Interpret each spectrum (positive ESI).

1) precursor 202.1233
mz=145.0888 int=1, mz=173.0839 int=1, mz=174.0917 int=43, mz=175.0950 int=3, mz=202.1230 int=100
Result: Mass differences fit C2H4 to 174.0917. [M+H]+ of C13H15NO; best candidate, uncertain: 6-ethoxy-2,4-dimethylquinoline, CCOc1ccc2nc(C)cc(C)c2c1. Retention time: 161 s.
Chance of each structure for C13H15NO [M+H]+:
- 6-ethoxy-2,4-dimethylquinoline, CCOc1ccc2nc(C)cc(C)c2c1 66%
- other 34%

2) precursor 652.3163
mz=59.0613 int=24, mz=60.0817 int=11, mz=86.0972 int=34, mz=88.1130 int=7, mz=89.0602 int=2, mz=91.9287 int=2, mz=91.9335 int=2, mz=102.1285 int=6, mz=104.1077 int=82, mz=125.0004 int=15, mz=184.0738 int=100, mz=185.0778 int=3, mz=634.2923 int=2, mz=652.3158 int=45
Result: Low-mass fragments fit 104.1077 C5H14NO+, 88.1130 C5H14N+, 86.0972 C5H12N+, 60.0817 C3H10N+, 59.0613 C2H7N2+. Formula: undetermined. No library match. Retention time: 162 s.

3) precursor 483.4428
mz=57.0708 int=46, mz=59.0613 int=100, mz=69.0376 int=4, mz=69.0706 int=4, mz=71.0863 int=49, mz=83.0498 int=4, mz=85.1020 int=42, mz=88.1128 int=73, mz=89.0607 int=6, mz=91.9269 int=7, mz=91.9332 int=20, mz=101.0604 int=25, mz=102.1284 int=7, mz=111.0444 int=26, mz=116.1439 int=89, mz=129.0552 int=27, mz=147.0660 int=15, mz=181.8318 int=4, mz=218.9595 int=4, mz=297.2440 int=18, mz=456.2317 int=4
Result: Composition C30H59O4+; not identified further. A better scan would help confirm this. Much of the strong signal is not assigned to this ion. Retention time: 163 s.

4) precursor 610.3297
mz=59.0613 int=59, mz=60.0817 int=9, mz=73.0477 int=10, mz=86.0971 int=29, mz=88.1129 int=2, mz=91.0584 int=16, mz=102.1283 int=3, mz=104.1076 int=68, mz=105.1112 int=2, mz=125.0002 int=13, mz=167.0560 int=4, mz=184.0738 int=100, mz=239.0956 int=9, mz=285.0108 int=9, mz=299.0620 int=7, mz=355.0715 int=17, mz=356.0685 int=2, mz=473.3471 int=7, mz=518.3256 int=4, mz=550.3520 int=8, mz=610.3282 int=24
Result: Low-mass fragments fit 104.1076 C5H14NO+, 86.0971 C5H12N+, 60.0817 C3H10N+, 59.0613 C2H7N2+. Formula: undetermined. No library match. Retention time: 163 s.

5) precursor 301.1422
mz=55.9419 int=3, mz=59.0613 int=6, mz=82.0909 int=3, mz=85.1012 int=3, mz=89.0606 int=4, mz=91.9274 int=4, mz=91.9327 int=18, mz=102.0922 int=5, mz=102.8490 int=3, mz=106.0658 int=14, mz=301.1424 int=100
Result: Low-mass fragments fit 106.0658 C7H8N+, 89.0606 C4H9O2+, 85.1012 C6H13+, 59.0613 C2H7N2+. Formula: undetermined. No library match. Retention time: 164 s.

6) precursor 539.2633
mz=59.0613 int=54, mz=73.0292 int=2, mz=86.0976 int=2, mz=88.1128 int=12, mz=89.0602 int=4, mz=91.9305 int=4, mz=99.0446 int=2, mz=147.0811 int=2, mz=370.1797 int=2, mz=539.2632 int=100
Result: Composition C29H40NaO8+; not identified further. Another ion of the same compound would help confirm this. Retention time: 166 s.

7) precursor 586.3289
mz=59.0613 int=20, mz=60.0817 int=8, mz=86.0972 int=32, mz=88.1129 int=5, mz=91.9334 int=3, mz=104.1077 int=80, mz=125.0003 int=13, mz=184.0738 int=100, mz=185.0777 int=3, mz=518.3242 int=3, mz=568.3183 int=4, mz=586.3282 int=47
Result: Low-mass fragments fit 104.1077 C5H14NO+, 86.0972 C5H12N+, 60.0817 C3H10N+, 59.0613 C2H7N2+. Formula: undetermined. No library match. Retention time: 168 s.

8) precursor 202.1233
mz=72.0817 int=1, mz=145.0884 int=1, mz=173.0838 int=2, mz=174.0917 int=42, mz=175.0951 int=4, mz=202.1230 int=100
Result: Mass differences fit C2H4 to 174.0917. [M+H]+ of C13H15NO; best candidate, uncertain: 6-ethoxy-2,4-dimethylquinoline, CCOc1ccc2nc(C)cc(C)c2c1. Retention time: 170 s.
Chance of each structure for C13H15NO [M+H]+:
- 6-ethoxy-2,4-dimethylquinoline, CCOc1ccc2nc(C)cc(C)c2c1 66%
- other 34%

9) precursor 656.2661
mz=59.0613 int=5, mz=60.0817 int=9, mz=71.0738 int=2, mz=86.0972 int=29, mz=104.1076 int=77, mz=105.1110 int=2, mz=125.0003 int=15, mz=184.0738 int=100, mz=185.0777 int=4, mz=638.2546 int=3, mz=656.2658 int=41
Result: Low-mass fragments fit 104.1076 C5H14NO+, 86.0972 C5H12N+, 60.0817 C3H10N+, 59.0613 C2H7N2+. Formula: undetermined. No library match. Retention time: 171 s.

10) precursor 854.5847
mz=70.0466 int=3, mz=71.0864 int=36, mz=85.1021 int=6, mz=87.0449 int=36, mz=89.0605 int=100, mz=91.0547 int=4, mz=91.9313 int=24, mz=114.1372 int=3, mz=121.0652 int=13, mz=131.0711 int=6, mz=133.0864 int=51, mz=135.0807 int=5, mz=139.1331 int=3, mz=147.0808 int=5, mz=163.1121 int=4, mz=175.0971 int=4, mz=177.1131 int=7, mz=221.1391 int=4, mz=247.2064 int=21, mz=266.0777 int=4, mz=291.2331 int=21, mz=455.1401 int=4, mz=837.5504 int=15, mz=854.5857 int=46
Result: Assigned ions: 133.0864 C6H13O3+, 89.0605 C4H9O2+, 87.0449 C4H7O2+. [M+NH4]+ of C43H80O15; a weak lead is CCCCCCCCCc1ccc(OCCOCCOCCOCCOCCOCCOCCOCCOCCOCCOCCOCCOCCOCCO)cc1 or something close to it. Retention time: 172 s.
Chance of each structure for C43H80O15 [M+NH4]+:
- CCCCCCCCCc1ccc(OCCOCCOCCOCCOCCOCCOCCOCCOCCOCCOCCOCCOCCOCCO)cc1 33%
- CCC(C)CCC(CC)c1ccc(OCCOCCOCCOCCOCCOCCOCCOCCOCCOCCOCCOCCOCCOCCO)cc1 6%
- CCCCCCC(C)(C)c1ccc(OCCOCCOCCOCCOCCOCCOCCOCCOCCOCCOCCOCCOCCOCCO)cc1 4%
- other 57%

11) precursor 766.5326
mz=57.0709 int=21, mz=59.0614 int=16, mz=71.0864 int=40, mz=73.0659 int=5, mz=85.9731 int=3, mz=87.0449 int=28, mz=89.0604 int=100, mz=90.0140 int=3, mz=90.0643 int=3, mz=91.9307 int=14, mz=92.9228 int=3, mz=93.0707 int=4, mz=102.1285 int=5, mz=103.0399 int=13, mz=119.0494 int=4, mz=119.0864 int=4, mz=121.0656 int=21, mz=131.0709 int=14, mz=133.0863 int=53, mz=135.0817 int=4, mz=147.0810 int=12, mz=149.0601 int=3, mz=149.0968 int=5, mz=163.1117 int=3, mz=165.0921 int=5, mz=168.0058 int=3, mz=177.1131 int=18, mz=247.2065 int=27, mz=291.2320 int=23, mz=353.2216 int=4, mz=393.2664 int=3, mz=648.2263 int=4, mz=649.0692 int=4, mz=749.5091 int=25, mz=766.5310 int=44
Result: Mass differences fit NH3 to 749.5091. [M+NH4]+ of C39H72O13; a weak lead is CCCCCCCCCc1ccc(OCCOCCOCCOCCOCCOCCOCCOCCOCCOCCOCCOCCO)cc1 or something close to it. Likely class: Phenol ethers. Retention time: 175 s.
Chance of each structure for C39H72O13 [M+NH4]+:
- CCCCCCCCCc1ccc(OCCOCCOCCOCCOCCOCCOCCOCCOCCOCCOCCOCCO)cc1 34%
- CCCCCCC(C)(C)c1ccc(OCCOCCOCCOCCOCCOCCOCCOCCOCCOCCOCCOCCO)cc1 10%
- CCC(C)CCC(CC)c1ccc(OCCOCCOCCOCCOCCOCCOCCOCCOCCOCCOCCOCCO)cc1 6%
- CCCCC(CCCC)c1ccc(OCCOCCOCCOCCOCCOCCOCCOCCOCCOCCOCCOCCO)cc1 3%
- other 47%

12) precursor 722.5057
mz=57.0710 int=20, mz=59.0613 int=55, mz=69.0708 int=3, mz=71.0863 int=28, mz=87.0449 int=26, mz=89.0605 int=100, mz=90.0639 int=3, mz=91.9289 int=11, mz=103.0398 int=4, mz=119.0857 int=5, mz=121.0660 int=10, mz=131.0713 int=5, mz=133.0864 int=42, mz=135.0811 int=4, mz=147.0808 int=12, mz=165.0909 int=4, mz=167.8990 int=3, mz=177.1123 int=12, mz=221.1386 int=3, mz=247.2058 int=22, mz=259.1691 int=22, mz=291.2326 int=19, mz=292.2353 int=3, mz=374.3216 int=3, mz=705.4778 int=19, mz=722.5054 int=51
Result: Main product ions: 259.1691 C17H23O2+, 247.2058 C17H27O+, 133.0864 C6H13O3+, 89.0605 C4H9O2+, 87.0449 C4H7O2+, 71.0863 C5H11+. [M+NH4]+ of C37H68O12; a weak lead is CCCCCCCCCc1ccc(OCCOCCOCCOCCOCCOCCOCCOCCOCCOCCOCCO)cc1 or something close to it. Likely class: Phenol ethers. Retention time: 177 s.
Chance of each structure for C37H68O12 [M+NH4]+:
- CCCCCCCCCc1ccc(OCCOCCOCCOCCOCCOCCOCCOCCOCCOCCOCCO)cc1 35%
- CCCCCCC(C)(C)c1ccc(OCCOCCOCCOCCOCCOCCOCCOCCOCCOCCOCCO)cc1 11%
- CCC(C)CCC(CC)c1ccc(OCCOCCOCCOCCOCCOCCOCCOCCOCCOCCOCCO)cc1 7%
- other 47%

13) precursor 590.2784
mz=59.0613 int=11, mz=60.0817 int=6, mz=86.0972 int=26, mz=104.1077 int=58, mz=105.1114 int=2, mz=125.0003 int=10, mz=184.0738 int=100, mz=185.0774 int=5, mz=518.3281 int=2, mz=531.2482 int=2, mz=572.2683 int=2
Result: Low-mass fragments fit 104.1077 C5H14NO+, 86.0972 C5H12N+, 60.0817 C3H10N+, 59.0613 C2H7N2+. Formula: undetermined. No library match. Retention time: 177 s.

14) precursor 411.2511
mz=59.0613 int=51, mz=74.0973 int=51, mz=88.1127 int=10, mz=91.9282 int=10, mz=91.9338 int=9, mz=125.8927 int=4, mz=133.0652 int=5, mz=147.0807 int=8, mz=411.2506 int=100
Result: Composition C21H40KO5+; not identified further. Another ion of the same compound would help confirm this. Much of the strong signal is not assigned to this ion. Retention time: 178 s.

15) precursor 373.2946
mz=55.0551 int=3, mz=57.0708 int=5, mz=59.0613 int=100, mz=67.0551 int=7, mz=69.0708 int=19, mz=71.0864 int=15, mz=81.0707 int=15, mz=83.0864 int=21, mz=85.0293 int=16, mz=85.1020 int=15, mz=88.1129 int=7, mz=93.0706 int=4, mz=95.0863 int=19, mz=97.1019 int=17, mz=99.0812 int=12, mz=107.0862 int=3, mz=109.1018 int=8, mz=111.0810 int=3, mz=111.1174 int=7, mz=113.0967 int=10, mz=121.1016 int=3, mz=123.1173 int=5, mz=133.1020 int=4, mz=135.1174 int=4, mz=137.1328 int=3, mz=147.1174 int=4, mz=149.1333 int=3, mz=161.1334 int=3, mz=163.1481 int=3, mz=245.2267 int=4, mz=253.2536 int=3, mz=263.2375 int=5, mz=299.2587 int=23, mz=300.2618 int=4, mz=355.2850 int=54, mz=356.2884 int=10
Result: Mass differences fit H2O to 355.2850. Main product ions: 355.2850 C21H39O4+, 299.2587 C18H35O3+, 97.1019 C7H13+, 95.0863 C7H11+, 83.0864 C6H11+, 69.0708 C5H9+. Composition C21H41O5+; not identified further. Retention time: 179 s.

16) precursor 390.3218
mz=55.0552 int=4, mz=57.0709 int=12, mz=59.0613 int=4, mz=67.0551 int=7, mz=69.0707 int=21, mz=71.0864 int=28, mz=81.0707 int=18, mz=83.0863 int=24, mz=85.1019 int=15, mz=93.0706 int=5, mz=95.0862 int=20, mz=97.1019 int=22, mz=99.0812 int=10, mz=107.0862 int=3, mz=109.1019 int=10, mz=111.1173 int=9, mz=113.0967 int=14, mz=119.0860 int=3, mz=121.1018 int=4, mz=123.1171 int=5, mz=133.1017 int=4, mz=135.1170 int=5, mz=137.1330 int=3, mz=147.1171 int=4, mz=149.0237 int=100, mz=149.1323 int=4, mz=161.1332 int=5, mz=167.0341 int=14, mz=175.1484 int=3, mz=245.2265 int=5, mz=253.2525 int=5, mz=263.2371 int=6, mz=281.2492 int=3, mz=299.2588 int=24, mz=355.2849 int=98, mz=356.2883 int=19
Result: Mass differences fit H2O + NH3 to 355.2849, C3H9NO2 to 299.2588. Ion C21H44NO5+, likely [M+NH4]+ of C21H40O5; structure open. Retention time: 179 s.

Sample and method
Organism: Homo sapiens
Mass spectrometer: Q-Exactive
Preparation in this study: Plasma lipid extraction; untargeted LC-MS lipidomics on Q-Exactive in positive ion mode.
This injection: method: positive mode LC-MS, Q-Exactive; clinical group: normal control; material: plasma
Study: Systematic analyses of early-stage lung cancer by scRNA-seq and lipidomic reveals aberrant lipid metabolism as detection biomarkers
